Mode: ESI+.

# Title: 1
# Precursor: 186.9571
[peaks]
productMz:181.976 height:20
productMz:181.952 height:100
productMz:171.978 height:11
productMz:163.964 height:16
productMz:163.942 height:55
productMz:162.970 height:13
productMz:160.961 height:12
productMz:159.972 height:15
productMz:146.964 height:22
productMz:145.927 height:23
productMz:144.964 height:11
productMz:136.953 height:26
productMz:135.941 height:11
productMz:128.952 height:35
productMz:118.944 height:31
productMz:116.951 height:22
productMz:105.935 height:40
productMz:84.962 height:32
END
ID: Reads as inorganic or metal-containing ion. A better scan would help confirm this. Retention time: 810 s.

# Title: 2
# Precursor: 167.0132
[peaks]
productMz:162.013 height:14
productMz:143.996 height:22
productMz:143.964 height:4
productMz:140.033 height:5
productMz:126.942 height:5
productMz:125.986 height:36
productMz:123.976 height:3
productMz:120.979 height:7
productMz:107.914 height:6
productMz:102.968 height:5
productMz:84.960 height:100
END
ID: Reads as inorganic or metal-containing ion. Retention time: 811 s.

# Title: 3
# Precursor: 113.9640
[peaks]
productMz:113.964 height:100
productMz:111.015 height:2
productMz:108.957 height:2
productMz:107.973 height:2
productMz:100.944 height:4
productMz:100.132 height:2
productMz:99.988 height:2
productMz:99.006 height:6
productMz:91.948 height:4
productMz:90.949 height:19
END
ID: Reads as inorganic or metal-containing ion. Retention time: 813 s.

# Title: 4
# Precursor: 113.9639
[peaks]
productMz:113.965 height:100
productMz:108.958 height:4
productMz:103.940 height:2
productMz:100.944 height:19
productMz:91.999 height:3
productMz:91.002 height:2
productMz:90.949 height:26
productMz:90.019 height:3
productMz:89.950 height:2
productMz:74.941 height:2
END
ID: Reads as iron adduct ion (FeC2H4NO+). Retention time: 814 s.

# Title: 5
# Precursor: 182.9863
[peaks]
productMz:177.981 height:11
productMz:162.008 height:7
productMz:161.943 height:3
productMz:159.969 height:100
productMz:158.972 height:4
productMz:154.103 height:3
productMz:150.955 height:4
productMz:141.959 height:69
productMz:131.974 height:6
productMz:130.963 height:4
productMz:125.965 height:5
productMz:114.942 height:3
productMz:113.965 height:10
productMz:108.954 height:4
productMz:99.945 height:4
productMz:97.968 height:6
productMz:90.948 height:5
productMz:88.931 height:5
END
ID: Reads as inorganic or metal-containing ion. Retention time: 814 s.

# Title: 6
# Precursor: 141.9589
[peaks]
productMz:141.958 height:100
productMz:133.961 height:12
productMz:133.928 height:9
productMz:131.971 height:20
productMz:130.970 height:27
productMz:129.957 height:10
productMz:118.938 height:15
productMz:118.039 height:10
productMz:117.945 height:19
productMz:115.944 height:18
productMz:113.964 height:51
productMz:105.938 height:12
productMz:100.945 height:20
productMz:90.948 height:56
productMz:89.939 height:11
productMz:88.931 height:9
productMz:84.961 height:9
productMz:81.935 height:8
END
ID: Reads as inorganic or metal-containing ion. A better scan would help confirm this. Retention time: 814 s.

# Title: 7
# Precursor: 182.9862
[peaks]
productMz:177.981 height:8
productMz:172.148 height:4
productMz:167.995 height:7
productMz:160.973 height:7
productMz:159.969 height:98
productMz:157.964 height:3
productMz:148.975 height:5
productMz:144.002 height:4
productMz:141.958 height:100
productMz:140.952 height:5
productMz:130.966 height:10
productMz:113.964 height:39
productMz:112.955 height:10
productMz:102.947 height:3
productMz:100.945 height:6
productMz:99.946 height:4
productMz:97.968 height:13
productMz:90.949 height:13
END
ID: Reads as inorganic or metal-containing ion. Retention time: 815 s.

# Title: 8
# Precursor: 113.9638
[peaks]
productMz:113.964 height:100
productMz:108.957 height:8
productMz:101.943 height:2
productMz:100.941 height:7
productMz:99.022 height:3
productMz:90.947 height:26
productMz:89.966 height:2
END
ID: Reads as inorganic or metal-containing ion. Retention time: 816 s.

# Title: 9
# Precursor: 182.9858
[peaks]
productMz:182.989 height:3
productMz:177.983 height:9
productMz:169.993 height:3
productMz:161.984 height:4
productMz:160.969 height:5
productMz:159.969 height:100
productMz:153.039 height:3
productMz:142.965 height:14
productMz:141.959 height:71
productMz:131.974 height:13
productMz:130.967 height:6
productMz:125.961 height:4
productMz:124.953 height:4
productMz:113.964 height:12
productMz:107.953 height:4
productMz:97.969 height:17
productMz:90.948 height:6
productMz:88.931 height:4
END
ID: Reads as inorganic or metal-containing ion. Retention time: 816 s.

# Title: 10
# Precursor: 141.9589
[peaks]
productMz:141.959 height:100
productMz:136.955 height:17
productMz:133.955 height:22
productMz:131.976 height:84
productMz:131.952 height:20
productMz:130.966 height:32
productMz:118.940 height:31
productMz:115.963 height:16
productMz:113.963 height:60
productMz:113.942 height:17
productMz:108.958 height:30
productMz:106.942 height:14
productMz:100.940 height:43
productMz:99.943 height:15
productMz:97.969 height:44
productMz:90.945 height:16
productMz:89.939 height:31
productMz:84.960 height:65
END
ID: Reads as inorganic or metal-containing ion. A better scan would help confirm this. Retention time: 817 s.

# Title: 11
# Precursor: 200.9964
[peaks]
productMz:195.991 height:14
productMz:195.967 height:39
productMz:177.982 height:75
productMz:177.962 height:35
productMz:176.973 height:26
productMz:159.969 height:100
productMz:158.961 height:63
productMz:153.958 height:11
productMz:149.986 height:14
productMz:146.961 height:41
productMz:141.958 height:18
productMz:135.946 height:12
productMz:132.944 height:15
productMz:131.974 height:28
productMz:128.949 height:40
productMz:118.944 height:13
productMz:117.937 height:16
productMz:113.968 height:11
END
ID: Reads as inorganic or metal-containing ion. Retention time: 818 s.

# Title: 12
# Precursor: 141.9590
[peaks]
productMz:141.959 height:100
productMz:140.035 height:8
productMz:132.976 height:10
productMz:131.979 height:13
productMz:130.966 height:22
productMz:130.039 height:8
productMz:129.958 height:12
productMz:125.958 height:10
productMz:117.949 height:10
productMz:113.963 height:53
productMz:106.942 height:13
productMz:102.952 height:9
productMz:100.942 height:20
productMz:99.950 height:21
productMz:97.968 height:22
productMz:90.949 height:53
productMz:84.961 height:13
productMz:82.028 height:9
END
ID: Reads as inorganic or metal-containing ion. Retention time: 819 s.

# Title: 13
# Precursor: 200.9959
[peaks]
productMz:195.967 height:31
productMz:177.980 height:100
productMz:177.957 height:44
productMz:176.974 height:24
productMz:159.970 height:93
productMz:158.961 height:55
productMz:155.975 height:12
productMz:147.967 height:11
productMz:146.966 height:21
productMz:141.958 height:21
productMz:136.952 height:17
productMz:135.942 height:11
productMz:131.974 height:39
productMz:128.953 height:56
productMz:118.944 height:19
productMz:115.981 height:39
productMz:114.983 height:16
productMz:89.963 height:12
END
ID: Reads as inorganic or metal-containing ion. Retention time: 819 s.

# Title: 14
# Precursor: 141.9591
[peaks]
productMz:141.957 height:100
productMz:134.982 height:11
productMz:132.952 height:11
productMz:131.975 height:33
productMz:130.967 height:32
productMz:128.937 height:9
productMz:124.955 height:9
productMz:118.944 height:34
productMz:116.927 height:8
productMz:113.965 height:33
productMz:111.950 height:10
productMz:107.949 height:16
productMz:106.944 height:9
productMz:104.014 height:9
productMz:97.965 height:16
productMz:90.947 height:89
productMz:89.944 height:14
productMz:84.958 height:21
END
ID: Reads as inorganic or metal-containing ion. Retention time: 820 s.

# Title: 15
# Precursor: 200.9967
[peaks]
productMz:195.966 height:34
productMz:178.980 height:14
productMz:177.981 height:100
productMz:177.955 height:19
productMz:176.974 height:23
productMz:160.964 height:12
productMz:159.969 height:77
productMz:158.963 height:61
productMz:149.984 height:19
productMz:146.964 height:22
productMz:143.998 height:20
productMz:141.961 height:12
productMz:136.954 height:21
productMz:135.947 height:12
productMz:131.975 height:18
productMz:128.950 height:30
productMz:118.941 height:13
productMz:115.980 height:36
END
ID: Reads as inorganic or metal-containing ion. Retention time: 821 s.

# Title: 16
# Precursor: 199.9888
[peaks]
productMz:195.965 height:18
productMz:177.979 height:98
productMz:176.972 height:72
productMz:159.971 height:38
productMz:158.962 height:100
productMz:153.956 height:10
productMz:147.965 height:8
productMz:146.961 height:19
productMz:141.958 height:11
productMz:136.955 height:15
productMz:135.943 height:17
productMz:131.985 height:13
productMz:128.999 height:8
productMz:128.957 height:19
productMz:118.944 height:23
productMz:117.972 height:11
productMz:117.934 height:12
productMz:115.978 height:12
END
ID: Reads as inorganic or metal-containing ion. A better scan would help confirm this. Retention time: 827 s.

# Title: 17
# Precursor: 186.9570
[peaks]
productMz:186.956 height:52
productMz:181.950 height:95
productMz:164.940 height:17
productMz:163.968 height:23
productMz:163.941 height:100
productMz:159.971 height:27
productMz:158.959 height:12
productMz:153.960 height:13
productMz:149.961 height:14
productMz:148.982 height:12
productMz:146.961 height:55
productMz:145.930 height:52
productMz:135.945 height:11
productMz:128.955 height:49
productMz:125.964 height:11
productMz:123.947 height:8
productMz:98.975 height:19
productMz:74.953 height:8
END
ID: Reads as inorganic or metal-containing ion. A better scan would help confirm this. Retention time: 828 s.

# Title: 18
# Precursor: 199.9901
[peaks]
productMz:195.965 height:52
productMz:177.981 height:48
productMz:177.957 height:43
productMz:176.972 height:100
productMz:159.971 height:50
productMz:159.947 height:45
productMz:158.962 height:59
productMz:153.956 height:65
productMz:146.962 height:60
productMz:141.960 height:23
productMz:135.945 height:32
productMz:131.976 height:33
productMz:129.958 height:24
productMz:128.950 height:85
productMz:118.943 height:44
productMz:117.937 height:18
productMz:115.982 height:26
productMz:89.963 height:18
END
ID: Reads as inorganic or metal-containing ion. A better scan would help confirm this. Retention time: 828 s.

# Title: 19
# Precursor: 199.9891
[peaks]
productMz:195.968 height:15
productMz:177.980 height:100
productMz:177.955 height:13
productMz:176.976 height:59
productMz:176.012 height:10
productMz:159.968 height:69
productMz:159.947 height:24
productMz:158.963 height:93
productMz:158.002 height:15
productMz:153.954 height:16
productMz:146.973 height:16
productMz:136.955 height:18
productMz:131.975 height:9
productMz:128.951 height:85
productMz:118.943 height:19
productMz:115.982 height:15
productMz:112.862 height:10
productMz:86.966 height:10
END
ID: Reads as inorganic or metal-containing ion. A better scan would help confirm this. Retention time: 831 s.

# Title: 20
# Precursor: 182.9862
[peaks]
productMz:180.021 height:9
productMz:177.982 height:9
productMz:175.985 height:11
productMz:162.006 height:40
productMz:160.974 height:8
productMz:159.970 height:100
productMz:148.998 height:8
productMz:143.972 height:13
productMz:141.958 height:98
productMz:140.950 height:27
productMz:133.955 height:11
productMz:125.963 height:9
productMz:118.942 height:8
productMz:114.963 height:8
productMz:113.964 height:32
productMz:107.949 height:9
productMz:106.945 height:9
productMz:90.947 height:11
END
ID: Reads as inorganic or metal-containing ion. Retention time: 833 s.

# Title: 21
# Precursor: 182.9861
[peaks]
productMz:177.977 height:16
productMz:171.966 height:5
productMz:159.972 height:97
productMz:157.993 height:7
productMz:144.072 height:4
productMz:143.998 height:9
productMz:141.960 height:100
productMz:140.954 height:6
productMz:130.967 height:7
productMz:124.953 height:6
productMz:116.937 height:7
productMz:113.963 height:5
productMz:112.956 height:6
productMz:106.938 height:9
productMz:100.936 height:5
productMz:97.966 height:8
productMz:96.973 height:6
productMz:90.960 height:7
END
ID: Reads as inorganic or metal-containing ion. Retention time: 834 s.

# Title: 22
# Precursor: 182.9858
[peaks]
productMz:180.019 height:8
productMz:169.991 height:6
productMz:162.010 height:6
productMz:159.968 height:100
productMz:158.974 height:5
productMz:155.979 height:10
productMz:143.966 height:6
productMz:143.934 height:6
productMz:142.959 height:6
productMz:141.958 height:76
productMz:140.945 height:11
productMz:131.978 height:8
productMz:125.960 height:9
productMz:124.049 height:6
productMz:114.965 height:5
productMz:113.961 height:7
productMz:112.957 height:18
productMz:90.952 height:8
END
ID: Reads as inorganic or metal-containing ion. Retention time: 834 s.

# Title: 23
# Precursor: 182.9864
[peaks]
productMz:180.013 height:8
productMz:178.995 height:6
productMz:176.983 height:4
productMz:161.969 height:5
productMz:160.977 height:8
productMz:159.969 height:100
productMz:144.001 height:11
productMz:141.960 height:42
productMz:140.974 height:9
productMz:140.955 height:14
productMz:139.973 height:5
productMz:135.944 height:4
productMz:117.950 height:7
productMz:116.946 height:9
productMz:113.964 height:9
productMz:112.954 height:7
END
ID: Reads as inorganic or metal-containing ion. Retention time: 835 s.

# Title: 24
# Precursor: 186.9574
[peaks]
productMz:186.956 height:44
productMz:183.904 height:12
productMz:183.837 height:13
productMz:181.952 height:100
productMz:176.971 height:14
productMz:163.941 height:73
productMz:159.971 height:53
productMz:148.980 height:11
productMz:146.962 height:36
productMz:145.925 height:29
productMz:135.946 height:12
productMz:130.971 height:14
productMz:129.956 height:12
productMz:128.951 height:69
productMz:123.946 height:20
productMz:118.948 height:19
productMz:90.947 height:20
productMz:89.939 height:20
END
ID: Reads as inorganic or metal-containing ion. A better scan would help confirm this. Retention time: 849 s.

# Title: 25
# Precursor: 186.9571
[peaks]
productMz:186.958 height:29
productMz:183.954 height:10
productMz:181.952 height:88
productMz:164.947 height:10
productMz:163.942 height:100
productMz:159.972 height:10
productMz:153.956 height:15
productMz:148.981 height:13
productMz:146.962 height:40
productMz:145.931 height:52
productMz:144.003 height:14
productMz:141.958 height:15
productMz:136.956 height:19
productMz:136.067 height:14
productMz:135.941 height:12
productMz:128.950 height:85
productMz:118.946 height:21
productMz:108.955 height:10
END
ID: Reads as inorganic or metal-containing ion. Retention time: 852 s.

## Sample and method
Organism: Citrus medica
MS platform: maXis 4G
Extract: ethanol
Material: leaf
Strain: Citron
Data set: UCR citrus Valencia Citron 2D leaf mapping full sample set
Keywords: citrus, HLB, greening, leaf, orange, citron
